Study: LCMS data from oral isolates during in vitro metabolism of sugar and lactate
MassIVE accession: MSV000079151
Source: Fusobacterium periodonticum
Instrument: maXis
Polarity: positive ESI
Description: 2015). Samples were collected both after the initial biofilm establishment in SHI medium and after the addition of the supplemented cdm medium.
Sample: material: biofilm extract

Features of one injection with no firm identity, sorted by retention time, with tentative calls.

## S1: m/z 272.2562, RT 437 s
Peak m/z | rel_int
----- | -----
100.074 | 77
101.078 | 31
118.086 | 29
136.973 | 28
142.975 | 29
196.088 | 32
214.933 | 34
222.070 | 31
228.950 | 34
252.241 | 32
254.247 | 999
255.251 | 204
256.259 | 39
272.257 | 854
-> Likely formula C16H33NO2 ([M+H]+, ion C16H34NO2+). A better scan would help confirm this.
Fragment ions: 272.257 C16H34NO2+ precursor; 254.247 C16H32NO+ (H2O lost); 100.074 C5H10NO+ (C11H24O lost)

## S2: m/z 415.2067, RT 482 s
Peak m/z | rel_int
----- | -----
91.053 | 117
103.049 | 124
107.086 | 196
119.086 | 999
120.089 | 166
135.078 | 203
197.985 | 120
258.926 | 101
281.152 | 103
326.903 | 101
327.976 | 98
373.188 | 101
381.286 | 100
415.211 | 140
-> Tentative composition C22H32NaO6+. A better scan would help confirm this.
Fragment ions: 415.211 C22H32NaO6+ precursor; 135.078 C7H12NaO+; 119.086 C9H11+; 107.086 C8H11+

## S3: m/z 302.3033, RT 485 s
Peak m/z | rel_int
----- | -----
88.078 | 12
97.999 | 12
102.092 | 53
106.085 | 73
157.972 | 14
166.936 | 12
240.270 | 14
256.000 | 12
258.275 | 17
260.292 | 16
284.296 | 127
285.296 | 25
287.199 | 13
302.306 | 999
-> Tentative composition C18H40NO2+. A better scan would help confirm this.
Fragment ions: 302.306 C18H40NO2+ precursor; 284.296 C18H38NO+ (H2O lost); 240.270 C16H34N+ (C2H6O2 lost); 106.085 C4H12NO2+ (C14H28 lost); 102.092 C5H12NO+

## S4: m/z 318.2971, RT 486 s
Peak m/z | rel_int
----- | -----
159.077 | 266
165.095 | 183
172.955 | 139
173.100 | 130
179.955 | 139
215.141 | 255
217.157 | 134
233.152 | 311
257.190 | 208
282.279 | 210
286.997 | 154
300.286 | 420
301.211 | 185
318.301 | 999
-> Neutral losses: H2O to 300.286. No confident formula. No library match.

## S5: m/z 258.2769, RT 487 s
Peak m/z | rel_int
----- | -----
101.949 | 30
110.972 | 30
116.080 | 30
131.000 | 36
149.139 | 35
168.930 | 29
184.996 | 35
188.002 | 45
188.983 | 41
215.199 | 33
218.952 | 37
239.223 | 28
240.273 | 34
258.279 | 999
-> Tentative composition C16H36NO+. A better scan would help confirm this.

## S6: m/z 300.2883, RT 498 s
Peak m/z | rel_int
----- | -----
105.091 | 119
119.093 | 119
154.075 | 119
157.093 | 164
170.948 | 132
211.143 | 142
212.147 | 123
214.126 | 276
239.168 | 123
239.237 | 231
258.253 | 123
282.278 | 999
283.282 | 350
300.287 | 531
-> Tentative composition C18H38NO2+.

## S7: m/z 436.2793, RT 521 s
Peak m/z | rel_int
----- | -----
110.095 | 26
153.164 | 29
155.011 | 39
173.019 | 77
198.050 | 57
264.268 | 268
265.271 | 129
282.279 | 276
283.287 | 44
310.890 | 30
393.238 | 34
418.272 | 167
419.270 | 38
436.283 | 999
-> Tentative formulas, best first: C21H43NO6P+ (score 0.57, explains 71%); C23H38N3O5+ (score 0.28, explains 71%). The first would be C21H42NO6P as [M+H]+. If C21H43NO6P+: fragment formulas: 418.272 C21H41NO5P+, 393.238 C19H38O6P+, 282.279 C18H36NO+, 264.268 C18H34N+, 198.050 C5H13NO5P+, 173.019 C3H10O6P+, 153.164 C11H21+, 110.095 C7H12N+. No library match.

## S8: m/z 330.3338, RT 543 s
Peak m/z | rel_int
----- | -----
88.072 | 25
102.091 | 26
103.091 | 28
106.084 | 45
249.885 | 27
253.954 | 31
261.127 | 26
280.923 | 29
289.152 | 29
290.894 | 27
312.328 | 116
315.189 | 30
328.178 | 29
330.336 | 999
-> Tentative composition C20H44NO2+. A better scan would help confirm this.

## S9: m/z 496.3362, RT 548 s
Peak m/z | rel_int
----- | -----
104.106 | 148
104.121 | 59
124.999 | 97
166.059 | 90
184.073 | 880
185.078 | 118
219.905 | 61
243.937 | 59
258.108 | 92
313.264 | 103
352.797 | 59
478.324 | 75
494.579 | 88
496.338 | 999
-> The ion is C24H51NO7P+. A better scan would help confirm this.
Fragment ions: 496.338 C24H51NO7P+ precursor; 478.324 C24H49NO6P+ (H2O lost); 258.108 C8H21NO6P+; 124.999 C2H6O4P+; 104.106 C5H14NO+

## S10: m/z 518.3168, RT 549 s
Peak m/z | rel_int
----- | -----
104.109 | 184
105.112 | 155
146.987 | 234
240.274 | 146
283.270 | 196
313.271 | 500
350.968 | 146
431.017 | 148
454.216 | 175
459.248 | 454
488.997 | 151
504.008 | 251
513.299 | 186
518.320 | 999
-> Low-mass fragments fit 105.112 C3H13N4+. No confident formula. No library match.

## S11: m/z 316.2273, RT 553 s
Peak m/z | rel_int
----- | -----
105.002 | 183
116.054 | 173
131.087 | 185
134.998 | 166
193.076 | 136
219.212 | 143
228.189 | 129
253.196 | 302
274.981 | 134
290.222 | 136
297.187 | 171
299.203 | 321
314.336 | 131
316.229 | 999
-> Tentative composition C20H30NO2+.

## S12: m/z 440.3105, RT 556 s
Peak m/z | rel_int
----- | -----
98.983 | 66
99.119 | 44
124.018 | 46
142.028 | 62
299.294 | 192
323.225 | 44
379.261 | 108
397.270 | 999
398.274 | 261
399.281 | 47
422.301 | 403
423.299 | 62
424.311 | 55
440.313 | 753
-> Tentative formulas, best first: C23H42N3O5+ (score 0.30, explains 76%). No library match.

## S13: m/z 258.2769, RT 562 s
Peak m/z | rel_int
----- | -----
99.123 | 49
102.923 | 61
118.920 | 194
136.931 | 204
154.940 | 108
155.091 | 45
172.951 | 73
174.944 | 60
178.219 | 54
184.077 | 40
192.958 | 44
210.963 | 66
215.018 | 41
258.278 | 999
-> Tentative composition C16H36NO+. A better scan would help confirm this.

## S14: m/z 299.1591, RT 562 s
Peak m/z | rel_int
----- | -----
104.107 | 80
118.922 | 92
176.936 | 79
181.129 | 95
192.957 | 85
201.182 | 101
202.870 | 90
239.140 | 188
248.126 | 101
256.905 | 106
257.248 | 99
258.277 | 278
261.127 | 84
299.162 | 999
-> Neutral losses: H3PO4 to 201.182. Low-mass fragments fit 104.107 C5H14NO+. Possible markers: 104.107 (choline). No confident formula. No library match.

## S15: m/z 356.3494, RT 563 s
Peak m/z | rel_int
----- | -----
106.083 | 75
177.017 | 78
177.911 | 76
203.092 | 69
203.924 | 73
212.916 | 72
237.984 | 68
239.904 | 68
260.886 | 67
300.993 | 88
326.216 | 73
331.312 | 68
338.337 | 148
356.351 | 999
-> Tentative composition C22H46NO2+. A better scan would help confirm this.

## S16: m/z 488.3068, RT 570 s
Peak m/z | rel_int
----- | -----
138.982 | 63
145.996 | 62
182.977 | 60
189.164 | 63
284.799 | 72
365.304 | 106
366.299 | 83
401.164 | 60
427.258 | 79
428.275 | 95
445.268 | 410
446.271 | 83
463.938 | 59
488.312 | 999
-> The ion is C23H48NNaO6P+. A better scan would help confirm this.

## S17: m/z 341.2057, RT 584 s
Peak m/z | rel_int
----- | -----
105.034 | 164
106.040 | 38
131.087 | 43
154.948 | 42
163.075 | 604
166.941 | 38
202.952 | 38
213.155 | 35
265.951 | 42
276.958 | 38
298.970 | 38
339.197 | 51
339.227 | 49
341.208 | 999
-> Tentative composition C20H30NaO3+. This ion alone may not settle the call.
Fragment ions: 341.208 C20H30NaO3+ precursor; 163.075 C10H11O2+ (C10H19NaO lost); 131.087 C10H11+; 105.034 C7H5O+

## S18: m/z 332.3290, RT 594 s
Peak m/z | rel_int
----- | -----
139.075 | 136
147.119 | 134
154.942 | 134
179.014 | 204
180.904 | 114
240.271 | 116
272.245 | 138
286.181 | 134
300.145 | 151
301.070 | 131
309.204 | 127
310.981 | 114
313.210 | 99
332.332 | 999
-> Tentative composition C23H42N+. A better scan would help confirm this. Much of the strong signal is not assigned to this ion.

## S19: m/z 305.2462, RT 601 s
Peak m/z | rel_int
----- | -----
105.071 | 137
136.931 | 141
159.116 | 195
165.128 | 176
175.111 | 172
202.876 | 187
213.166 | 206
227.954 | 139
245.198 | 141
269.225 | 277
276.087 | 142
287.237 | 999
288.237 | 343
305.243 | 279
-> Tentative composition C20H33O2+.

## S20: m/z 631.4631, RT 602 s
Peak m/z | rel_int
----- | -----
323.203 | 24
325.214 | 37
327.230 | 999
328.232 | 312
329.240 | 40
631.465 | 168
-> Tentative composition C40H64NaO4+.

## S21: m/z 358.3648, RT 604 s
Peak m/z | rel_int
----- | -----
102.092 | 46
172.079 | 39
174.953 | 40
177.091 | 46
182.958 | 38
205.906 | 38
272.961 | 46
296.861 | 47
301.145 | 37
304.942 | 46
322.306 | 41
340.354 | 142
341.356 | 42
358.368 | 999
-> Tentative composition C22H48NO2+. A better scan would help confirm this.

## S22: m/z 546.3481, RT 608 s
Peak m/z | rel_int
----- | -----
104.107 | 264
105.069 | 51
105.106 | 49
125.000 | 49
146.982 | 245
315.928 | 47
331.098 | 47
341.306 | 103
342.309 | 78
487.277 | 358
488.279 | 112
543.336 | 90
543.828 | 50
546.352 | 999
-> Tentatively the lipid LPC 18:0 (C26H54NO7P, [M+Na]+). A better scan would help confirm this.
Fragment ions: 546.352 C26H54NNaO7P+ precursor; 487.277 C23H45NaO7P+ (C3H9N lost); 341.306 C21H41O3+; 104.107 C5H14NO+

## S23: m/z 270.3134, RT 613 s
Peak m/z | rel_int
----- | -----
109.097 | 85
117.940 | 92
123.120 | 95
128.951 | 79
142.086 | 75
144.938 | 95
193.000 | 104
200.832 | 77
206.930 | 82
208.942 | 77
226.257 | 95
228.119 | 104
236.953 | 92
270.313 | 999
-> Tentative composition C18H40N+. A better scan would help confirm this.

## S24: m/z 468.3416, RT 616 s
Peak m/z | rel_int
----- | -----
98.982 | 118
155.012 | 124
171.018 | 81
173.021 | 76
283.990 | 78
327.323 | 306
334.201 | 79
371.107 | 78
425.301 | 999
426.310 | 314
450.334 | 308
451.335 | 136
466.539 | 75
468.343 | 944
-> Tentatively the lipid LPE O-18:0 (C23H50NO6P, [M+H]+). A better scan would help confirm this.
Fragment ions: 468.343 C23H51NO6P+ precursor; 450.334 C23H49NO5P+ (H2O lost); 425.301 C21H46O6P+ (C2H5N lost); 327.323 C21H43O2+ (C2H8NO4P lost); 171.018 C7H8O3P+; 98.982 H4O4P+

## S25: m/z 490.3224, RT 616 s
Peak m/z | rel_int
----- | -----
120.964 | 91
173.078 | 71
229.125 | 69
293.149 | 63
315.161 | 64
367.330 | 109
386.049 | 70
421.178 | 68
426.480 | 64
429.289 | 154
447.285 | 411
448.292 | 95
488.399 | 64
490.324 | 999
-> Tentative composition C23H50NNaO6P+. A better scan would help confirm this.

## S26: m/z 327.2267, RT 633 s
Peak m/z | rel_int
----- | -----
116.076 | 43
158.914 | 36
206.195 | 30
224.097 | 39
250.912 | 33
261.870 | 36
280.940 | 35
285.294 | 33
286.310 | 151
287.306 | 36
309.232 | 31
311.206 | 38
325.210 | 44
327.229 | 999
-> Tentative composition C20H32NaO2+. This ion alone may not settle the call.

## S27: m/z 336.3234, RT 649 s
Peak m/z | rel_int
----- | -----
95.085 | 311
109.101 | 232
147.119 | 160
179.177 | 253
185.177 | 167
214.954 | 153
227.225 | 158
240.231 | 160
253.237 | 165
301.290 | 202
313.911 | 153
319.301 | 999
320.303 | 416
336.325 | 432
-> Tentative composition C22H42NO+. A better scan would help confirm this.

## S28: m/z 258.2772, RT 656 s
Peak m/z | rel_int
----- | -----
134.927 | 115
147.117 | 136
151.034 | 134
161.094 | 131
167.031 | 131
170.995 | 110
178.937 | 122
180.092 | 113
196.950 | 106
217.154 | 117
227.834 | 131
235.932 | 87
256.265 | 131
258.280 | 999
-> Tentative composition C16H36NO+. A better scan would help confirm this. Much of the strong signal is not assigned to this ion.

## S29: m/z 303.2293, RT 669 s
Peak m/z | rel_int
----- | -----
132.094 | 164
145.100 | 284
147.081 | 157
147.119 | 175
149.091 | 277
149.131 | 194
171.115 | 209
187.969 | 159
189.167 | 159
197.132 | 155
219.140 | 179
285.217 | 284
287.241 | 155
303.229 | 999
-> The ion is C20H31O2+. A better scan would help confirm this.
